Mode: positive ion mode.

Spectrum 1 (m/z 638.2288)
136.061,"71" "C4H10NO4+"
139.039,"142" "C7H7O3+"
162.077,"207"
165.054,"216" "C9H9O3+"
224.093,"443" "C11H14NO4+"
242.066,"107" "C10H12NO6+"
256.082,"78" "C11H14NO6+"
274.092,"55" "C11H16NO7+"
294.097,"182" "C14H16NO6+"
312.109,"108" "C14H18NO7+"
326.124,"561" "C15H20NO7+"
344.135,"546" "C15H22NO8+"
344.176,"47"
506.188,"1000" "C21H32NO13+"
638.238,"60"
Result: Best ion formula, uncertain: C26H40NO17+. (p = 0.53). Elutes at 232 s.

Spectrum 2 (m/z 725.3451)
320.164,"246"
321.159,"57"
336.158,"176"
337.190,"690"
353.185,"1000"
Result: Tentative formulas, best first: C30H53N4O16+ 0.08. Elutes at 245 s.

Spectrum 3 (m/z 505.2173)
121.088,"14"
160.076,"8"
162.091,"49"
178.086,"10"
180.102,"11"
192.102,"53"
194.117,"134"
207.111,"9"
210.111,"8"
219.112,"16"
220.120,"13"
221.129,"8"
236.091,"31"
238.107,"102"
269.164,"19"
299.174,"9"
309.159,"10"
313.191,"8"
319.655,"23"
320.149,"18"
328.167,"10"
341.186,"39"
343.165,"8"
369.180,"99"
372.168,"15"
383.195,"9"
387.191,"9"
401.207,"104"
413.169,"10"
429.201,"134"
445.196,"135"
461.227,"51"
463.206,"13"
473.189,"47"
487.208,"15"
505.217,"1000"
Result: Likely calcium adduct ion: CaC16H39N3O12+. (p = 0.62). Elutes at 268 s.

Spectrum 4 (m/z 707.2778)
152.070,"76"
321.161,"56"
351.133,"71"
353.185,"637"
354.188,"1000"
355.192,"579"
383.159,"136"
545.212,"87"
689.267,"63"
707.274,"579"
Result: Tentative formulas, best first: C32H43N4O14+ 0.17. Elutes at 269 s.

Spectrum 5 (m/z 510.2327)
246.087,"16"
246.112,"250" "C14H16NO3+"
278.138,"367" "C15H20NO4+"
348.180,"261"
510.233,"1000" "C23H37NNaO10+ (precursor)"
Result: Best ion formula, uncertain: C23H37NNaO10+. Another ion of the same compound would help confirm this. (p = 0.61). Elutes at 221 s.

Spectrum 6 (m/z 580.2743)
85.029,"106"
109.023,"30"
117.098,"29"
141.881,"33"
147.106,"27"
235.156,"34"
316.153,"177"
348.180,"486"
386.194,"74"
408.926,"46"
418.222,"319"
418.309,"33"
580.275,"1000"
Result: Tentative formulas, best first: C29H42NO11+ 0.40. Precursor loses C6H10O5 to 418.222. Small ions: 85.029 C4H5O2+. Elutes at 227 s.

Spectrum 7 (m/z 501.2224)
276.123,"42" "C15H18NO4+"
310.128,"79" "C15H20NO6+"
322.143,"57" "C20H20NO3+"
328.138,"168" "C15H22NO7+"
363.169,"45" "C22H23N2O3+"
441.203,"67" "C24H29N2O6+"
465.200,"112" "C26H29N2O6+"
483.212,"1000" "C26H31N2O7+"
501.222,"583" "C26H33N2O8+ (precursor)"
Result: Ion C26H33N2O8+, likely [M+H]+ of C26H32N2O8; structure open. (p = 0.86). Elutes at 237 s.

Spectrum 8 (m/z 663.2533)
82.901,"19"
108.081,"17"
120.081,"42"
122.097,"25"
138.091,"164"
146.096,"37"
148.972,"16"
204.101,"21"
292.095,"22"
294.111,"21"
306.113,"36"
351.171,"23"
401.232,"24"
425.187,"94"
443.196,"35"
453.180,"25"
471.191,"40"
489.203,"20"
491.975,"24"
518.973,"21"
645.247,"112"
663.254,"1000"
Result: Tentative formulas, best first: C35H39N2O11+ 0.20; C27H43N4O13S+ 0.10. Small ions: 146.096 C10H12N+, 122.097 C8H12N+, 120.081 C8H10N+, 108.081 C7H10N+. Possible markers: 120.081 (phenylalanine immonium). Elutes at 247 s.

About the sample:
Species: Catharanthus roseus
Acquired on: Orbitrap Fusion
Study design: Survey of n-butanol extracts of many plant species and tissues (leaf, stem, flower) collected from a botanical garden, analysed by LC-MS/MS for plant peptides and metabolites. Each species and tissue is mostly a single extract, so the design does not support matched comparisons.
Material: stem
Setting: botanical garden, adult live plants
Study: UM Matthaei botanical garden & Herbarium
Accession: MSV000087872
